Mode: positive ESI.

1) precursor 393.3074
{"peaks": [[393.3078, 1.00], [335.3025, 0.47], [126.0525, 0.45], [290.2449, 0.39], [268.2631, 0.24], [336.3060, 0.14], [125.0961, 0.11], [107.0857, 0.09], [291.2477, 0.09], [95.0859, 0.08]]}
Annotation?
Tentatively Myristamidopropyl betaine, CCCCCCCCCCCCCC(=O)NCCC[N+](C)(C)CC(=O)[O-] or a related isomer (C21H42N2O3, [M+Na]+). A better scan would help confirm this. tR 4.9 min.
Annotated peaks: 95.0859 = C7H11+; 107.0857 = C8H11+; 125.0961 = C8H13O+; 126.0525 = C4H9NNaO2+; 268.2631 = C17H34NO+; 290.2449 = C17H33NNaO+; 335.3025 = C19H40N2NaO+ (loss of C2H2O2); 393.3078 = precursor
Possible structures for C21H42N2O3 [M+Na]+ (probability): Myristamidopropyl betaine, CCCCCCCCCCCCCC(=O)NCCC[N+](C)(C)CC(=O)[O-] (0.60); not listed (0.40)

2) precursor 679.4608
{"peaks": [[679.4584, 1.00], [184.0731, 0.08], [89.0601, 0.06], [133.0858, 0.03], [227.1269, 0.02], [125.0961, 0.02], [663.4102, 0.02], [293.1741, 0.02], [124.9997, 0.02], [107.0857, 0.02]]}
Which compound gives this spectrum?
Small ions: 125.0961 C8H13O+, 107.0857 C8H11+, 89.0601 C4H9O2+. Possible markers: 89.0601 (polyethylene glycol unit). tR 4.9 min.

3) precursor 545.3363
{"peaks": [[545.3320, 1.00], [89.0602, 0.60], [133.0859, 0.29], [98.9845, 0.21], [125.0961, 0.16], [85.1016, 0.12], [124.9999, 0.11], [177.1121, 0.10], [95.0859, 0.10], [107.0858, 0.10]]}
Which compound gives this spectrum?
Small ions: 125.0961 C8H13O+, 107.0858 C8H11+, 95.0859 C7H11+, 89.0602 C4H9O2+, 85.1016 C6H13+. Possible markers: 89.0602 (polyethylene glycol unit). tR 4.9 min.

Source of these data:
Source given for the study: drinking fountain
Mass spectrometer: Q Exactive
Preparation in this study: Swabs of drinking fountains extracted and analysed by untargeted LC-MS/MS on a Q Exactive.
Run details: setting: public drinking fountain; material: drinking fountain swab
Data set: Wide MS Course Human Habitat Group 5
